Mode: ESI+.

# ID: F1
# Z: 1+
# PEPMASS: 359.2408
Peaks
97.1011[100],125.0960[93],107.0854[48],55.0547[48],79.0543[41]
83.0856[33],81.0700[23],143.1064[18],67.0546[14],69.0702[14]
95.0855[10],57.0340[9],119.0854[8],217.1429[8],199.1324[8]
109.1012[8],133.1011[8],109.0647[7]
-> Small ions: 143.1064 C8H15O2+, 133.1011 C10H13+, 125.0960 C8H13O+, 119.0854 C9H11+, 109.1012 C8H13+, 109.0647 C7H9O+, 107.0854 C8H11+, 97.1011 C7H13+, 95.0855 C7H11+, 83.0856 C6H11+, 81.0700 C6H9+, 79.0543 C6H7+, 69.0702 C5H9+, 67.0546 C5H7+, 57.0340 C3H5O+, 55.0547 C4H7+. No formula scored well. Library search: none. Retention 4.2 min.

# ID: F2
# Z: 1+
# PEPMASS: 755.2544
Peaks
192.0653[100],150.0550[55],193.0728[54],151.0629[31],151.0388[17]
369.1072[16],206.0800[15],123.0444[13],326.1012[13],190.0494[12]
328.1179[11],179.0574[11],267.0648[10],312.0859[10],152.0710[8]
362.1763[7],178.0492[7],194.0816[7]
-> Small ions: 152.0710 C8H10NO2+, 123.0444 C7H7O2+. No formula scored well. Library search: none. Retention 4.3 min.

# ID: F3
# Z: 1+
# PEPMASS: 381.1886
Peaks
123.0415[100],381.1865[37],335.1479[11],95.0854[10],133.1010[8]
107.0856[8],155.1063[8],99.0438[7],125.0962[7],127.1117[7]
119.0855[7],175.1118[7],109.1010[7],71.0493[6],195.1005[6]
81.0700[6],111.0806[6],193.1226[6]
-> Best ion formula, uncertain: C18H30NaO7+. The call may need more than this one scan. Retention 4.3 min.
Peak assignments: 381.1865 = C18H30NaO7+ precursor | 193.1226 = C12H17O2+ (C6H13NaO5 lost) | 175.1118 = C12H15O+ | 155.1063 = C9H15O2+ | 133.1010 = C10H13+ | 127.1117 = C8H15O+ | 125.0962 = C8H13O+ | 123.0415 = C5H8NaO2+ | 119.0855 = C9H11+ | 111.0806 = C7H11O+ | 109.1010 = C8H13+ | 107.0856 = C8H11+ | 99.0438 = C5H7O2+ | 95.0854 = C7H11+ | 81.0700 = C6H9+ | 71.0493 = C4H7O+

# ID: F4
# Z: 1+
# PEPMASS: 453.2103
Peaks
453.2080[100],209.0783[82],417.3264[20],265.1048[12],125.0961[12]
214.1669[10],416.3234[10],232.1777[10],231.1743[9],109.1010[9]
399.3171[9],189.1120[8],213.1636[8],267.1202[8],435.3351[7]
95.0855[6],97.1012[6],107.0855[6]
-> Likely formula C21H34O9 ([M+Na]+, ion C21H34NaO9+). This scan alone may not settle the call. Retention 4.3 min.
Peak assignments: 453.2080 = C21H34NaO9+ precursor | 267.1202 = C12H20NaO5+ (C9H14O4 lost) | 265.1048 = C12H18NaO5+ (C9H16O4 lost) | 231.1743 = C16H23O+ | 213.1636 = C16H21+ | 209.0783 = C9H14NaO4+ | 189.1120 = C9H17O4+ | 125.0961 = C8H13O+ | 109.1010 = C8H13+ | 107.0855 = C8H11+ | 97.1012 = C7H13+ | 95.0855 = C7H11+

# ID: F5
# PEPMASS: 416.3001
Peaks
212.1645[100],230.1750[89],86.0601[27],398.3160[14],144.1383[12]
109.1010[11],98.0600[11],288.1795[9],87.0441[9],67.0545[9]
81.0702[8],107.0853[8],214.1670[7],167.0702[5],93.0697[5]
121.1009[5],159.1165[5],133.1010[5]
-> Ranked ion formulas (unconfirmed): C22H42NO6+ 0.75. Under C22H42NO6+: main product ions: 288.1795 C14H26NO5+, 230.1750 C12H24NO3+, 212.1645 C12H22NO2+, 167.0702 C9H11O3+, 159.1165 C12H15+, 144.1383 C8H18NO+, 133.1010 C10H13+, 109.1010 C8H13+, 107.0853 C8H11+, 98.0600 C5H8NO+, 93.0697 C7H9+, 87.0441 C4H7O2+, 86.0601 C4H8NO+, 81.0702 C6H9+, 67.0545 C5H7+. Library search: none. Retention 4.3 min.

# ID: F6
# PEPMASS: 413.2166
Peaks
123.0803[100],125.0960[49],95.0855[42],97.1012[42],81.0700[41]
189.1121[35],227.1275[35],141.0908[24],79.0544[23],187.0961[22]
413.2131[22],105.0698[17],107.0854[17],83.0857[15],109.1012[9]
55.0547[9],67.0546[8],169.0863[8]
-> Best ion formula, uncertain: C21H33O8+. Another ion of the same compound would help confirm this. Retention 4.3 min.
Peak assignments: 413.2131 = C21H33O8+ precursor | 227.1275 = C12H19O4+ (C9H14O4 lost) | 189.1121 = C9H17O4+ | 187.0961 = C9H15O4+ | 169.0863 = C9H13O3+ | 141.0908 = C8H13O2+ | 125.0960 = C8H13O+ | 123.0803 = C8H11O+ | 109.1012 = C8H13+ | 107.0854 = C8H11+ | 105.0698 = C8H9+ | 97.1012 = C7H13+ | 95.0855 = C7H11+ | 83.0857 = C6H11+ | 81.0700 = C6H9+ | 79.0544 = C6H7+ | 67.0546 = C5H7+ | 55.0547 = C4H7+

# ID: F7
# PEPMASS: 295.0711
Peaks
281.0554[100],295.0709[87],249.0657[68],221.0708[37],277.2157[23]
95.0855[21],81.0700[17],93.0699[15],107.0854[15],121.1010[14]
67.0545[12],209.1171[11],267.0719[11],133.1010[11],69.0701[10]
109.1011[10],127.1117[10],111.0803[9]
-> Neutral losses: CH2O2 to 249.0657, C2H2O3 to 221.0708. Small ions: 133.1010 C10H13+, 111.0803 C7H11O+, 109.1011 C8H13+, 107.0854 C8H11+, 95.0855 C7H11+, 93.0699 C7H9+, 81.0700 C6H9+, 69.0701 C5H9+, 67.0545 C5H7+. Ranked ion formulas (unconfirmed): C8H15N4O6S+ 0.13. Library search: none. Retention 4.4 min.

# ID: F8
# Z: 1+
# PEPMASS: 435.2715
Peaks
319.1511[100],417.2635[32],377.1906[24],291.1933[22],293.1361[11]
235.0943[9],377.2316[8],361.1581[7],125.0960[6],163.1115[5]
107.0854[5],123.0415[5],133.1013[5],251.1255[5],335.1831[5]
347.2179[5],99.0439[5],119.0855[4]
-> Small ions: 163.1115 C11H15O+, 133.1013 C10H13+, 125.0960 C8H13O+, 107.0854 C8H11+. No formula scored well. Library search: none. Retention 4.4 min.

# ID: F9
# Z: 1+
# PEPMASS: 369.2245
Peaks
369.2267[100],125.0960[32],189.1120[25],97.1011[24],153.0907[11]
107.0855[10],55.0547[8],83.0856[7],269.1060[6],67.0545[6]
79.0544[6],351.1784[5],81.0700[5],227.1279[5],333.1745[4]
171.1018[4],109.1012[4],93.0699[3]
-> Likely formula C18H34O6 ([M+Na]+, ion C18H34NaO6+). This scan alone may not settle the call. Retention 4.4 min.
Peak assignments: 369.2267 = C18H34NaO6+ precursor | 227.1279 = C12H19O4+ (C6H15NaO2 lost) | 189.1120 = C9H17O4+ (C9H17NaO2 lost) | 171.1018 = C9H15O3+ (C9H19NaO3 lost) | 153.0907 = C9H13O2+ | 125.0960 = C8H13O+ | 109.1012 = C8H13+ | 107.0855 = C8H11+ | 97.1011 = C7H13+ | 93.0699 = C7H9+ | 83.0856 = C6H11+ | 81.0700 = C6H9+ | 79.0544 = C6H7+ | 67.0545 = C5H7+ | 55.0547 = C4H7+

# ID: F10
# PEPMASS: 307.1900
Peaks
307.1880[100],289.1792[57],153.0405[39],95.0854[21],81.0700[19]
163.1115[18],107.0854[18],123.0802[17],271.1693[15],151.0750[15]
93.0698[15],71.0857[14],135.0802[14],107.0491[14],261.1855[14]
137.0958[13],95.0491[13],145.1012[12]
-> Neutral losses: H2O to 289.1792, 2 H2O to 271.1693, CH2O2 to 261.1855. Small ions: 163.1115 C11H15O+, 145.1012 C11H13+, 137.0958 C9H13O+, 135.0802 C9H11O+, 123.0802 C8H11O+, 107.0854 C8H11+, 107.0491 C7H7O+, 95.0854 C7H11+, 95.0491 C6H7O+, 93.0698 C7H9+, 81.0700 C6H9+, 71.0857 C5H11+. No formula scored well. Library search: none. Retention 4.4 min.

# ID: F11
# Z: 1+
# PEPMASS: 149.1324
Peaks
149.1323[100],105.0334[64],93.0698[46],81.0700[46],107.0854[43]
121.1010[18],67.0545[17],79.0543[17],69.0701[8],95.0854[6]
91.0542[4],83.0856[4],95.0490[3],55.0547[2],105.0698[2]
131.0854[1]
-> Composition C11H17+; not identified further. Retention 4.4 min.
Peak assignments: 149.1323 = C11H17+ precursor | 107.0854 = C8H11+ (C3H6 lost) | 95.0854 = C7H11+ (C4H6 lost) | 93.0698 = C7H9+ (C4H8 lost) | 91.0542 = C7H7+ (C4H10 lost) | 83.0856 = C6H11+ (C5H6 lost) | 81.0700 = C6H9+ (C5H8 lost) | 79.0543 = C6H7+ (C5H10 lost) | 69.0701 = C5H9+ (C6H8 lost) | 67.0545 = C5H7+ (C6H10 lost)

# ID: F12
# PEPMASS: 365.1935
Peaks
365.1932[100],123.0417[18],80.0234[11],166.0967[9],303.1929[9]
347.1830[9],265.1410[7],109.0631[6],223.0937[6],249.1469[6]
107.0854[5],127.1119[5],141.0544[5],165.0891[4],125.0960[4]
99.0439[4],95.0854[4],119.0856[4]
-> Best ion formula, uncertain: C18H30NaO6+. This scan alone may not settle the call. Retention 4.5 min.
Peak assignments: 365.1932 = C18H30NaO6+ precursor | 347.1830 = C18H28NaO5+ (H2O lost) | 303.1929 = C17H28NaO3+ (CH2O3 lost) | 265.1410 = C13H22NaO4+ (C5H8O2 lost) | 249.1469 = C13H22NaO3+ (C5H8O3 lost) | 223.0937 = C10H16NaO4+ (C8H14O2 lost) | 165.0891 = C8H14NaO2+ | 141.0544 = C7H9O3+ | 127.1119 = C8H15O+ | 125.0960 = C8H13O+ | 123.0417 = C5H8NaO2+ | 119.0856 = C9H11+ | 109.0631 = C5H10NaO+ | 107.0854 = C8H11+ | 99.0439 = C5H7O2+ | 95.0854 = C7H11+

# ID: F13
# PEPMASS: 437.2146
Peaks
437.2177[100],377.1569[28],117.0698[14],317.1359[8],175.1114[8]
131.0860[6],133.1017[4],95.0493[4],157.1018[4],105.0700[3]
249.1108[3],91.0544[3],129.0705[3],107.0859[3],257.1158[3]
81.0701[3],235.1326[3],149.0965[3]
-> Small ions: 149.0965 C10H13O+, 133.1017 C10H13+, 131.0860 C10H11+, 117.0698 C9H9+, 107.0859 C8H11+, 105.0700 C8H9+, 95.0493 C6H7O+, 91.0544 C7H7+, 81.0701 C6H9+. No formula scored well. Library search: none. Retention 4.5 min.

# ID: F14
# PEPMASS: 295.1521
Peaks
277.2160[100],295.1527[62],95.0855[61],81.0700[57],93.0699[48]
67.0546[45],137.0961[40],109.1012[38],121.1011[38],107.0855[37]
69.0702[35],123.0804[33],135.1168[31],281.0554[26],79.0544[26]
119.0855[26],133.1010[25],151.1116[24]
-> Best ion formula, uncertain: C14H24NaO5+. Retention 4.5 min.
Peak assignments: 295.1527 = C14H24NaO5+ precursor | 151.1116 = C10H15O+ (C4H9NaO4 lost) | 137.0961 = C9H13O+ (C5H11NaO4 lost) | 135.1168 = C10H15+ (C4H9NaO5 lost) | 133.1010 = C10H13+ (C4H11NaO5 lost) | 123.0804 = C8H11O+ (C6H13NaO4 lost) | 119.0855 = C9H11+ (C5H13NaO5 lost) | 109.1012 = C8H13+ (C6H11NaO5 lost) | 107.0855 = C8H11+ (C6H13NaO5 lost) | 95.0855 = C7H11+ | 93.0699 = C7H9+ | 81.0700 = C6H9+ | 79.0544 = C6H7+ | 69.0702 = C5H9+ | 67.0546 = C5H7+

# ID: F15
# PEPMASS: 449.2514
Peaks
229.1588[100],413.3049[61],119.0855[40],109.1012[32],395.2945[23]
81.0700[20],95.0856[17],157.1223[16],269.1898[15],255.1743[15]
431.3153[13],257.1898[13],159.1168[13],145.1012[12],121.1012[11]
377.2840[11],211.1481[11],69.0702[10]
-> Best ion formula, uncertain: C23H38NaO7+. This scan alone may not settle the call. Retention 4.5 min.
Peak assignments: 257.1898 = C18H25O+ (C5H13NaO6 lost) | 229.1588 = C16H21O+ | 211.1481 = C16H19+ | 159.1168 = C12H15+ | 157.1223 = C9H17O2+ | 145.1012 = C11H13+ | 119.0855 = C9H11+ | 109.1012 = C8H13+ | 95.0856 = C7H11+ | 81.0700 = C6H9+ | 69.0702 = C5H9+

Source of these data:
Source given for the study: environmental samples
Mass spectrometer: Q Exactive
This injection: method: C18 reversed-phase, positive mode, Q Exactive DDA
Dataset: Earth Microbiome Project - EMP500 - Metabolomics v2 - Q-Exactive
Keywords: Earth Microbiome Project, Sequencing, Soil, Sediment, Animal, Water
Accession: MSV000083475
